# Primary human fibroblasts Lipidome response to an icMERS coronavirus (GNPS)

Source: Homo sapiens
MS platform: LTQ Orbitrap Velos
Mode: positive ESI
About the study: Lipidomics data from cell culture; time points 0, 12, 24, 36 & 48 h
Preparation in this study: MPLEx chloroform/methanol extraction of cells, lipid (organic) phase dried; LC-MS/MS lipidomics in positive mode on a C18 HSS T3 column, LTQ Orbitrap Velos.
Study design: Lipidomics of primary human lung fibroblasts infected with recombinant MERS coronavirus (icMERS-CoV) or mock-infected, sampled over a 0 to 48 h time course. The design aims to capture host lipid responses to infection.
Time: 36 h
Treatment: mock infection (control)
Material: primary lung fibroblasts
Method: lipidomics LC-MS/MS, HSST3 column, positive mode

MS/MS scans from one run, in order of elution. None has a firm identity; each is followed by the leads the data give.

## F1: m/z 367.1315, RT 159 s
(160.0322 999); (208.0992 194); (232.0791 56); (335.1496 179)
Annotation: Ion formula C17H23N2O5S+; adduct and structure open. This scan alone may not settle the call.

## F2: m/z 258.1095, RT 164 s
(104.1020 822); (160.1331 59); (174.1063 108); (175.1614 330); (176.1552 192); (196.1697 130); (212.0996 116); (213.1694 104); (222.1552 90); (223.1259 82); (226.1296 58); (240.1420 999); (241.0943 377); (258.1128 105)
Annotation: Tentative composition C8H21NO6P+. Much of the strong signal is not assigned to this ion.

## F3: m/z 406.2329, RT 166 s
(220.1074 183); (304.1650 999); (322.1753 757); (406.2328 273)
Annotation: Candidate ion formulas, none certain: C21H32N3O5+ 0.55. If right, neutral C21H31N3O5, [M+H]+. Under C21H32N3O5+: peaks explained: 322.1753 C16H24N3O4+, 304.1650 C16H22N3O3+, 220.1074 C11H14N3O2+.

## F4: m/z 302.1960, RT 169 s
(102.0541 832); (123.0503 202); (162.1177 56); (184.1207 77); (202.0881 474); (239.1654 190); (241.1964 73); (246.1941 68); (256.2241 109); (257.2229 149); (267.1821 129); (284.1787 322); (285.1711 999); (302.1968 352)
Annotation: Tentative composition C15H28NO5+.

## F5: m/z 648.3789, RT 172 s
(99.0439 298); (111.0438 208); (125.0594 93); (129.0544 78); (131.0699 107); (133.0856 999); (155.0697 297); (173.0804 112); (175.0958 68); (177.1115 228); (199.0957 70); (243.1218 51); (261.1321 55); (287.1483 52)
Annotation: Ion C28H58NO15+, likely [M+NH4]+ of C28H54O15; structure open.
Peak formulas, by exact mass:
- 287.1483 = C14H23O6+
- 261.1321 = C12H21O6+
- 243.1218 = C12H19O5+
- 199.0957 = C10H15O4+
- 177.1115 = C8H17O4+
- 175.0958 = C8H15O4+
- 173.0804 = C8H13O4+
- 155.0697 = C8H11O3+
- 133.0856 = C6H13O3+
- 131.0699 = C6H11O3+
- 129.0544 = C6H9O3+
- 125.0594 = C7H9O2+
- 111.0438 = C6H7O2+
- 99.0439 = C5H7O2+

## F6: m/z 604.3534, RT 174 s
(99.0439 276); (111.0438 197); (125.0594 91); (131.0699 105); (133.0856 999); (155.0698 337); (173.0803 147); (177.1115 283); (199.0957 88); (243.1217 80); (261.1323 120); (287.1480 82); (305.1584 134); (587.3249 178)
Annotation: Ion C26H54NO14+, likely [M+NH4]+ of C26H50O14; structure open.
Peak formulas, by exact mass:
- 587.3249 = C26H51O14+ loss of NH3
- 305.1584 = C14H25O7+
- 287.1480 = C14H23O6+
- 261.1323 = C12H21O6+
- 243.1217 = C12H19O5+
- 199.0957 = C10H15O4+
- 177.1115 = C8H17O4+
- 173.0803 = C8H13O4+
- 155.0698 = C8H11O3+
- 133.0856 = C6H13O3+
- 131.0699 = C6H11O3+
- 125.0594 = C7H9O2+
- 111.0438 = C6H7O2+
- 99.0439 = C5H7O2+

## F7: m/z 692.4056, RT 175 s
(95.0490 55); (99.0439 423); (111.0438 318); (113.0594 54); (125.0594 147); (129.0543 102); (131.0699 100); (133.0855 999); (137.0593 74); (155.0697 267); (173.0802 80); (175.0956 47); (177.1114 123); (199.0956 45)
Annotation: Tentative composition C30H62NO16+.
Peak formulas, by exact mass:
- 199.0956 = C10H15O4+
- 177.1114 = C8H17O4+
- 175.0956 = C8H15O4+
- 173.0802 = C8H13O4+
- 155.0697 = C8H11O3+
- 137.0593 = C8H9O2+
- 133.0855 = C6H13O3+
- 131.0699 = C6H11O3+
- 129.0543 = C6H9O3+
- 125.0594 = C7H9O2+
- 113.0594 = C6H9O2+
- 111.0438 = C6H7O2+
- 99.0439 = C5H7O2+
- 95.0490 = C6H7O+

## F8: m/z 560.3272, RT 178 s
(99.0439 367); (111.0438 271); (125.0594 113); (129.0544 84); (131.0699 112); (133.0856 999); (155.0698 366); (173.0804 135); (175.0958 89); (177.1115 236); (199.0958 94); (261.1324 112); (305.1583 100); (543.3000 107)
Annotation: Ion C24H50NO13+, likely [M+NH4]+ of C24H46O13; structure open.
Peak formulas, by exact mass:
- 543.3000 = C24H47O13+ loss of NH3
- 305.1583 = C14H25O7+
- 261.1324 = C12H21O6+
- 199.0958 = C10H15O4+
- 177.1115 = C8H17O4+
- 175.0958 = C8H15O4+
- 173.0804 = C8H13O4+
- 155.0698 = C8H11O3+
- 133.0856 = C6H13O3+
- 131.0699 = C6H11O3+
- 129.0544 = C6H9O3+
- 125.0594 = C7H9O2+
- 111.0438 = C6H7O2+
- 99.0439 = C5H7O2+
